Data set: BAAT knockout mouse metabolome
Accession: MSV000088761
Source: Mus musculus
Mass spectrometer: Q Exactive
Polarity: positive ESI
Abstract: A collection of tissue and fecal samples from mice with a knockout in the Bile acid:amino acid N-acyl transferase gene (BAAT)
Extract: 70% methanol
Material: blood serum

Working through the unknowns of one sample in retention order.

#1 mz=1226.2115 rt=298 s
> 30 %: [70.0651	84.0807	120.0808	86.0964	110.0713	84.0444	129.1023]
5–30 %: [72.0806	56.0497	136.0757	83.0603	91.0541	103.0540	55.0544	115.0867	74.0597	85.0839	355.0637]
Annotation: Small ions: 129.1023 C6H13N2O+, 115.0867 C5H11N2O+, 110.0713 C5H8N3+, 103.0540 C8H7+, 91.0541 C7H7+, 86.0964 C5H12N+, 84.0807 C5H10N+, 84.0444 C4H6NO+, 83.0603 C4H7N2+, 74.0597 C3H8NO+, 72.0806 C4H10N+, 70.0651 C4H8N+, 56.0497 C3H6N+, 55.0544 C4H7+.

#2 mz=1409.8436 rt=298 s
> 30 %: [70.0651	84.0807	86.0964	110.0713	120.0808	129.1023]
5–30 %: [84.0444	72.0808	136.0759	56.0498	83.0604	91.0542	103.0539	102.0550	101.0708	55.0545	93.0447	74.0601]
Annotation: Small ions: 129.1023 C6H13N2O+, 110.0713 C5H8N3+, 103.0539 C8H7+, 102.0550 C4H8NO2+, 101.0708 C4H9N2O+, 93.0447 C5H5N2+, 91.0542 C7H7+, 86.0964 C5H12N+, 84.0807 C5H10N+, 84.0444 C4H6NO+, 83.0604 C4H7N2+, 74.0601 C3H8NO+, 72.0808 C4H10N+, 70.0651 C4H8N+, 56.0498 C3H6N+, 55.0545 C4H7+.

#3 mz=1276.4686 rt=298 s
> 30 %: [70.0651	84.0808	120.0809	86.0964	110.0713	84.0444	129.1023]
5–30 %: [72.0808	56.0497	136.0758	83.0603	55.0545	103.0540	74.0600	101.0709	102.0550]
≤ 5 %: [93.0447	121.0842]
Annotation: Small ions: 129.1023 C6H13N2O+, 110.0713 C5H8N3+, 103.0540 C8H7+, 102.0550 C4H8NO2+, 101.0709 C4H9N2O+, 86.0964 C5H12N+, 84.0808 C5H10N+, 84.0444 C4H6NO+, 83.0603 C4H7N2+, 74.0600 C3H8NO+, 72.0808 C4H10N+, 70.0651 C4H8N+, 56.0497 C3H6N+, 55.0545 C4H7+.

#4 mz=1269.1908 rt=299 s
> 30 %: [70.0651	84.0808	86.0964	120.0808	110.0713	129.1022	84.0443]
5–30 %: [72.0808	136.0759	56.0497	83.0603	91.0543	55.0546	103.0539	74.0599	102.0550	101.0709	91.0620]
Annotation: Small ions: 129.1022 C6H13N2O+, 110.0713 C5H8N3+, 103.0539 C8H7+, 102.0550 C4H8NO2+, 101.0709 C4H9N2O+, 91.0543 C7H7+, 86.0964 C5H12N+, 84.0808 C5H10N+, 84.0443 C4H6NO+, 83.0603 C4H7N2+, 74.0599 C3H8NO+, 72.0808 C4H10N+, 70.0651 C4H8N+, 56.0497 C3H6N+, 55.0546 C4H7+.

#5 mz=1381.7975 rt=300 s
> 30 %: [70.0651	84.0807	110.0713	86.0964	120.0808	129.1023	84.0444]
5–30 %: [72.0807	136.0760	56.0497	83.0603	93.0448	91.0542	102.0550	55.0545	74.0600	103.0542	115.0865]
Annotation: Small ions: 129.1023 C6H13N2O+, 115.0865 C5H11N2O+, 110.0713 C5H8N3+, 103.0542 C8H7+, 102.0550 C4H8NO2+, 93.0448 C5H5N2+, 91.0542 C7H7+, 86.0964 C5H12N+, 84.0807 C5H10N+, 84.0444 C4H6NO+, 83.0603 C4H7N2+, 74.0600 C3H8NO+, 72.0807 C4H10N+, 70.0651 C4H8N+, 56.0497 C3H6N+, 55.0545 C4H7+.

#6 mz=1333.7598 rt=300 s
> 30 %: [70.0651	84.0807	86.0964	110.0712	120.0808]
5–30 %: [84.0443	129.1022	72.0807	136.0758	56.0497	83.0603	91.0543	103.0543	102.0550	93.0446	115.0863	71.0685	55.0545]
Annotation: Small ions: 129.1022 C6H13N2O+, 115.0863 C5H11N2O+, 110.0712 C5H8N3+, 103.0543 C8H7+, 102.0550 C4H8NO2+, 93.0446 C5H5N2+, 91.0543 C7H7+, 86.0964 C5H12N+, 84.0807 C5H10N+, 84.0443 C4H6NO+, 83.0603 C4H7N2+, 72.0807 C4H10N+, 70.0651 C4H8N+, 56.0497 C3H6N+, 55.0545 C4H7+.

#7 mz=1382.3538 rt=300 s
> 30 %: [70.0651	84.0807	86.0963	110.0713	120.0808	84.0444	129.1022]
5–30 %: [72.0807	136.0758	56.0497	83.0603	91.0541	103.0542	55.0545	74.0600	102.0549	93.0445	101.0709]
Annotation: Small ions: 129.1022 C6H13N2O+, 110.0713 C5H8N3+, 103.0542 C8H7+, 102.0549 C4H8NO2+, 101.0709 C4H9N2O+, 93.0445 C5H5N2+, 91.0541 C7H7+, 86.0963 C5H12N+, 84.0807 C5H10N+, 84.0444 C4H6NO+, 83.0603 C4H7N2+, 74.0600 C3H8NO+, 72.0807 C4H10N+, 70.0651 C4H8N+, 56.0497 C3H6N+, 55.0545 C4H7+.

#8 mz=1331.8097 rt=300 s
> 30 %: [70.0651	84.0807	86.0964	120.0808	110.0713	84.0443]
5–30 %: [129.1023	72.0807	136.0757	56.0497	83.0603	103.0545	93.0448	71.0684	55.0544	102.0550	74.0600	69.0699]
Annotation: Small ions: 129.1023 C6H13N2O+, 110.0713 C5H8N3+, 103.0545 C8H7+, 102.0550 C4H8NO2+, 93.0448 C5H5N2+, 86.0964 C5H12N+, 84.0807 C5H10N+, 84.0443 C4H6NO+, 83.0603 C4H7N2+, 74.0600 C3H8NO+, 72.0807 C4H10N+, 70.0651 C4H8N+, 69.0699 C5H9+, 56.0497 C3H6N+, 55.0544 C4H7+.
